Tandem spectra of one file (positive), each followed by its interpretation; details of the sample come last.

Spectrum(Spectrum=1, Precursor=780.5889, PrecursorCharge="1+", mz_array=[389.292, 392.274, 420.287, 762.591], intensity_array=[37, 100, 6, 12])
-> Best ion formula, uncertain: C45H83NO7P+. A better scan would help confirm this. Retention 1373 s.

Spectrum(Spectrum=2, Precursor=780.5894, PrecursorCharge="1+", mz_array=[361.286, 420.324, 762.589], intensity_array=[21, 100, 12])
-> Best ion formula, uncertain: C45H83NO7P+. Confidence 0.80. Retention 1385 s.
Assigned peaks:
361.286 C20H42O3P+
420.324 C22H47NO4P+

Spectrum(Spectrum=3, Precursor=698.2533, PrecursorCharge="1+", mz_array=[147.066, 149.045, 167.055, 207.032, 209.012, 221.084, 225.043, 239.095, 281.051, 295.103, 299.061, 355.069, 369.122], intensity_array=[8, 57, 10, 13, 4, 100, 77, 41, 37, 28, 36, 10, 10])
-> Low-mass fragments fit 149.045 C5H9O5+, 147.066 C6H11O4+. Retention 1389 s.

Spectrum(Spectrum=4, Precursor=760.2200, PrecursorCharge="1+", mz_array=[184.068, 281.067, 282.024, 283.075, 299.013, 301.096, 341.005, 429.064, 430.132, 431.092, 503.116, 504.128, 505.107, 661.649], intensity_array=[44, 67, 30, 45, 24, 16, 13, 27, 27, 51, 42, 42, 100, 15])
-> Reads as siloxane background ion. A better scan would help confirm this. Confidence 0.93. Retention 1367 s.

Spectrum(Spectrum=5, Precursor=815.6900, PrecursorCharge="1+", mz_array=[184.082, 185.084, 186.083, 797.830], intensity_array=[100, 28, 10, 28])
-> Best ion formula, uncertain: C47H94N2O6P+. What was isolated is the M+2 isotope of that ion. Retention 1401 s.

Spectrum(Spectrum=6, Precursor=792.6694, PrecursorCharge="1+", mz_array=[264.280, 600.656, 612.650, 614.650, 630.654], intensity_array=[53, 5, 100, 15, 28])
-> The ion is C48H90NO7+. A better scan would help confirm this. Retention 1409 s.

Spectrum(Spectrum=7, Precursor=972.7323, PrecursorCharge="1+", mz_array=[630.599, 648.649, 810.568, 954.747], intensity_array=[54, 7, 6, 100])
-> The ion is C54H102NO13+. A better scan would help confirm this. Retention 1389 s.

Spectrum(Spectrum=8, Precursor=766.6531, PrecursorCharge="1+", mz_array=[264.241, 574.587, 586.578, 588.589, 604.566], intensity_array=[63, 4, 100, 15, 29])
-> Probably HexCer 40:1;O2, C46H89NO8, as [M+H-H2O]+. A better scan would help confirm this. Confidence 0.79. Retention 1412 s.
Assigned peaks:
586.578 C36H76NO4+
604.566 C39H74NO3+

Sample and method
Species: Homo sapiens
Mass spectrometer: LTQ Velos ETD
Material: blood plasma
Clinical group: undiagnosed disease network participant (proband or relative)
Method: LC-MS/MS lipidomics positive mode
Project: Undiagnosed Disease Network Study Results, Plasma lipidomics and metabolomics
